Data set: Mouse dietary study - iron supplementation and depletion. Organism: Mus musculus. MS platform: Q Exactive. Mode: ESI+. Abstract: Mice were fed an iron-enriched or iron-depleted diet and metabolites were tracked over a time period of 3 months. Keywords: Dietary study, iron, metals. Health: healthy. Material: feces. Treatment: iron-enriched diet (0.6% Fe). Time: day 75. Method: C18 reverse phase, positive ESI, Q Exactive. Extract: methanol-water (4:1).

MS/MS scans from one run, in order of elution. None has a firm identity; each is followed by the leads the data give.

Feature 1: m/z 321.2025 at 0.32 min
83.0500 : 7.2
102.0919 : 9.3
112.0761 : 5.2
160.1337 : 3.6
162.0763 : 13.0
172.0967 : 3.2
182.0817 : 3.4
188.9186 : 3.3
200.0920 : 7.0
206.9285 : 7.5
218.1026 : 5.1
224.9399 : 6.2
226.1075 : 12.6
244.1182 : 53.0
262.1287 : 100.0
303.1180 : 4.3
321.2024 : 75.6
Mass differences fit C3H9N to 262.1287. Fragments with one fitting formula: 112.0761 C6H10NO+, 102.0919 C5H12NO+, 83.0500 C5H7O+. Candidate ion formulas, none certain: C14H29N2O6+ (score 0.47, explains 74%). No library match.

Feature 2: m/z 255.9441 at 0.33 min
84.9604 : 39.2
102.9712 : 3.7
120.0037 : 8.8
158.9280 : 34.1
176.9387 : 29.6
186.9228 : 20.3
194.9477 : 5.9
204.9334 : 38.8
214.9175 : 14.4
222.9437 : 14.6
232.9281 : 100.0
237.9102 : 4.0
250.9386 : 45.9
Reads as inorganic or metal-containing ion. (p = 0.80)

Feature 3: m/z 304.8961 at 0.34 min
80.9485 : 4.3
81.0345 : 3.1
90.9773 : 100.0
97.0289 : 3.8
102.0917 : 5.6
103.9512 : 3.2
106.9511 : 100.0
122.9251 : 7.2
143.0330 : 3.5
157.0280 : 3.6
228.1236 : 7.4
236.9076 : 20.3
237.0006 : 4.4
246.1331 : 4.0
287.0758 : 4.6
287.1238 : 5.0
Reads as inorganic or metal-containing ion. (p = 0.80)

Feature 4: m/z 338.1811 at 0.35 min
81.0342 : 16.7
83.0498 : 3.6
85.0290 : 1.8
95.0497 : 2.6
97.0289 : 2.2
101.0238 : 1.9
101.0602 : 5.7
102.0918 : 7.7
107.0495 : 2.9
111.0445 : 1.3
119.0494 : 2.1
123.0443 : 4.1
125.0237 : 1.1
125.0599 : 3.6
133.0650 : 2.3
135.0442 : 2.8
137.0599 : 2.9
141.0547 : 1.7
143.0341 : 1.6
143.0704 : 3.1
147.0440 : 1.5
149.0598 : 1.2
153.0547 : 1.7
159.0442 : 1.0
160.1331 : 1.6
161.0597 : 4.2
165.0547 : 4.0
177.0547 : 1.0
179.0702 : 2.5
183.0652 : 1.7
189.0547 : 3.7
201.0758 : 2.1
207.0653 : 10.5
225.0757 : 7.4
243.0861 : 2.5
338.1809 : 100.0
Fragments with one fitting formula: 125.0237 C6H5O3+, 111.0445 C6H7O2+, 107.0495 C7H7O+, 102.0918 C5H12NO+, 101.0602 C5H9O2+, 101.0238 C4H5O3+, 97.0289 C5H5O2+, 95.0497 C6H7O+, 85.0290 C4H5O2+, 83.0498 C5H7O+, 81.0342 C5H5O+. No confident formula. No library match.

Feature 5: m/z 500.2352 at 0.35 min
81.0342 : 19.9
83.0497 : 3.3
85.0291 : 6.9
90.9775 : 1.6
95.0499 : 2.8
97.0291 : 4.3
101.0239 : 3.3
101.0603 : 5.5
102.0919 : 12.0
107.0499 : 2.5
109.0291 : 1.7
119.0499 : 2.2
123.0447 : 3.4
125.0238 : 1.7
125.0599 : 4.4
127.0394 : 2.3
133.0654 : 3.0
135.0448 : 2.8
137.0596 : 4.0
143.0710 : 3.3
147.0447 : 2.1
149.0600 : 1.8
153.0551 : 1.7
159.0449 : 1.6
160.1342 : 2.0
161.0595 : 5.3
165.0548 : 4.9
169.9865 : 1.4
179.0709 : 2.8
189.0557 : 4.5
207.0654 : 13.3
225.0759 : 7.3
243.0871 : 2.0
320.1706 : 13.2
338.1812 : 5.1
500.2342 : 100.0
Mass differences fit C6H10O5 to 338.1812, C6H12O6 to 320.1706. Fragments with one fitting formula: 160.1342 C8H18NO2+, 143.0710 C7H11O3+, 127.0394 C6H7O3+, 125.0238 C6H5O3+, 123.0447 C7H7O2+, 109.0291 C6H5O2+, 107.0499 C7H7O+, 102.0919 C5H12NO+, 101.0603 C5H9O2+, 101.0239 C4H5O3+, 97.0291 C5H5O2+, 95.0499 C6H7O+, 85.0291 C4H5O2+, 83.0497 C5H7O+, 81.0342 C5H5O+. No confident formula. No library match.

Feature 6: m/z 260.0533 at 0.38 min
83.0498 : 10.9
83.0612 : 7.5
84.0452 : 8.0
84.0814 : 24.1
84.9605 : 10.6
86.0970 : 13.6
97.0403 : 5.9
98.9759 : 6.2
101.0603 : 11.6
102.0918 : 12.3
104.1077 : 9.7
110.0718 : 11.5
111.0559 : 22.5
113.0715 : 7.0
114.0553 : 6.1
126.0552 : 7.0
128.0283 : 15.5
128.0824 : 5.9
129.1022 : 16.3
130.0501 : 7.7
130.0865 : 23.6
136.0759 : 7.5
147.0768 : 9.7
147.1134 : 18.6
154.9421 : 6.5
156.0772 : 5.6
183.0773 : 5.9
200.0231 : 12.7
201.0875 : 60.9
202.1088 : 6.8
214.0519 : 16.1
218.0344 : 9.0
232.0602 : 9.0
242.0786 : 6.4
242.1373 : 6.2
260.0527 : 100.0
Mass differences fit CO to 232.0602. Fragments with one fitting formula: 156.0772 C6H10N3O2+, 130.0501 C5H8NO3+, 114.0553 C5H8NO2+, 113.0715 C5H9N2O+, 111.0559 C5H7N2O+, 104.1077 C5H14NO+, 102.0918 C5H12NO+, 101.0603 C5H9O2+, 97.0403 C4H5N2O+, 84.0452 C4H6NO+, 83.0612 C4H7N2+, 83.0498 C5H7O+. No confident formula. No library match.

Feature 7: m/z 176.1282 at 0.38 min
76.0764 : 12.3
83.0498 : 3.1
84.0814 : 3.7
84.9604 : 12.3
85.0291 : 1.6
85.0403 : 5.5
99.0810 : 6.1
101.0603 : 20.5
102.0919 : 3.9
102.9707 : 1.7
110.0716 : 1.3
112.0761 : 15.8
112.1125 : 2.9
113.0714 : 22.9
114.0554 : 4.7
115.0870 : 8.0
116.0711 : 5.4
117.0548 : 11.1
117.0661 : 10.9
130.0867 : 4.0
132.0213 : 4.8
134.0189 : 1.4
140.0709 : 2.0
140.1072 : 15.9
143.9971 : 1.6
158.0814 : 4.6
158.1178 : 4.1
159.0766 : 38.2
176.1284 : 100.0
Likely formula C8H17NO3 ([M+H]+, ion C8H18NO3+).

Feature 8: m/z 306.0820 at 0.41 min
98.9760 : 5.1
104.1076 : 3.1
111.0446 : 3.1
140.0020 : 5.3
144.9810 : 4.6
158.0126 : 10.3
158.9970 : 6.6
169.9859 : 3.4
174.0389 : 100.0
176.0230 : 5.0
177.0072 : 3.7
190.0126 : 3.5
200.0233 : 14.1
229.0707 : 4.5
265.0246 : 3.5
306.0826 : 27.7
Probably not a sample metabolite as such: calcium adduct ion, CaC11H22O5S+. (p = 0.53)

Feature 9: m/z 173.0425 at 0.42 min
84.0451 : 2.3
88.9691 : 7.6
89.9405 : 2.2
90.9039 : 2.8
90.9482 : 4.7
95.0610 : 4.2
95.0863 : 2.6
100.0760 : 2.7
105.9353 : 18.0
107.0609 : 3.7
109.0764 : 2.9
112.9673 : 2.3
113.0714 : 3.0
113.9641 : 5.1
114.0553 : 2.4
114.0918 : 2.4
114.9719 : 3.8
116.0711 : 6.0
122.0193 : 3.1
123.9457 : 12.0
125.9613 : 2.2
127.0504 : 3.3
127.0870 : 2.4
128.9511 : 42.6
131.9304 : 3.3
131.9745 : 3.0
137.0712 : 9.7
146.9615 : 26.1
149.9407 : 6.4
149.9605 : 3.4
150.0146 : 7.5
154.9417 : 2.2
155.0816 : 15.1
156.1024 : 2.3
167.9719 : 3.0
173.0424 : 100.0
Fragments with one fitting formula: 127.0504 C5H7N2O2+. No confident formula. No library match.

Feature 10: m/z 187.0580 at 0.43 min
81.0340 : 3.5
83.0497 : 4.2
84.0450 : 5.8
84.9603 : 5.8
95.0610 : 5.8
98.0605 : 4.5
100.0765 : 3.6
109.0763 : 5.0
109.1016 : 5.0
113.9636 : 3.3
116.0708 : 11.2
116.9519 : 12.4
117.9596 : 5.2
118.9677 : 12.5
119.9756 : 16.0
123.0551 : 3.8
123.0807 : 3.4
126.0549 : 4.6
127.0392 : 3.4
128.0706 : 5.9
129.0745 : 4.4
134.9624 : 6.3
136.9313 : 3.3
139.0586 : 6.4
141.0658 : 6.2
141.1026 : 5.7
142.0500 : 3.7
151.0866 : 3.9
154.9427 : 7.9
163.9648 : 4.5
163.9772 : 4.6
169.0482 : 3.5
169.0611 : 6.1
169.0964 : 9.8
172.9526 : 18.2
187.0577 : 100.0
Best ion formula, uncertain: C6H12NaO5+.

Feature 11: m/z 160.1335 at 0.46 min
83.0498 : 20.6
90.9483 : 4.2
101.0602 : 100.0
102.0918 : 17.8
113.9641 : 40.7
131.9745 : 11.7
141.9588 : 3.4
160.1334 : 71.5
Best ion formula, uncertain: C8H18NO2+. (p = 0.66).
Candidates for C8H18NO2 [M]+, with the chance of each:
  (2-hydroxy-4-oxopentyl)-trimethylazanium, CC(=O)CC(O)C[N+](C)(C)C 0.41
  none of these 0.59
Annotated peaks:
  83.0498 C5H7O+
  101.0602 C5H9O2+
  102.0918 C5H12NO+
  160.1334 precursor

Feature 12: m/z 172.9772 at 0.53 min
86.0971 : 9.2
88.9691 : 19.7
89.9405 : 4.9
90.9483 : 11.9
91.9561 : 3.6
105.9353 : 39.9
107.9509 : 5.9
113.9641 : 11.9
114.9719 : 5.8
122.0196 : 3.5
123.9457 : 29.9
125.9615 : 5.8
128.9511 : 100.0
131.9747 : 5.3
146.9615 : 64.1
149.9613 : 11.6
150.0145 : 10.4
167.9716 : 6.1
Reads as inorganic or metal-containing ion. (p = 0.80)

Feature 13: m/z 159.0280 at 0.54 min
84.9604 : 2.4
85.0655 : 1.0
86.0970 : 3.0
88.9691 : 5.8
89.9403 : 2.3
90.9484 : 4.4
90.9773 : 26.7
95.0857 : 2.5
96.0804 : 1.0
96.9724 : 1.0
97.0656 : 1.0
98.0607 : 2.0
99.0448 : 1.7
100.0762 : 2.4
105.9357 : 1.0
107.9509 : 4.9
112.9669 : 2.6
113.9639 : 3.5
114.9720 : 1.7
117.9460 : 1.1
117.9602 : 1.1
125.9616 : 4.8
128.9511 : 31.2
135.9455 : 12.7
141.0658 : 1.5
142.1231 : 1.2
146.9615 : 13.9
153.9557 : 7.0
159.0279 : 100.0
Reads as inorganic or metal-containing ion. (p = 0.80)

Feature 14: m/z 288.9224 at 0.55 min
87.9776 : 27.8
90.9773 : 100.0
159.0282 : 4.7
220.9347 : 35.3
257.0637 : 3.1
Reads as inorganic or metal-containing ion. A better scan would help confirm this. (p = 0.78)

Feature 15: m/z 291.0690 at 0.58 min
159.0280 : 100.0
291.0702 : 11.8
Likely Inosine, O=c1nc[nH]c2c1ncn2C1OC(CO)C(O)C1O (C10H12N4O5, [M+Na]+). Class: Purine nucleosides. (p = 0.78).
Candidates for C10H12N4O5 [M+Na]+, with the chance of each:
  Inosine, O=c1nc[nH]c2c1ncn2C1OC(CO)C(O)C1O 0.78
  O=C1N=CN=C2C1C=NN2C1OC(CO)C(O)C1O 0.04
  none of these 0.18
Annotated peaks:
  159.0280 C5H4N4NaO+
  291.0702 precursor

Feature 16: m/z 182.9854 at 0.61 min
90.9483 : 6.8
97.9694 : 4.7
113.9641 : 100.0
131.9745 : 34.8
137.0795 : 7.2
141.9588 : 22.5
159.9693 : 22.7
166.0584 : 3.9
Reads as inorganic or metal-containing ion. (p = 0.80)
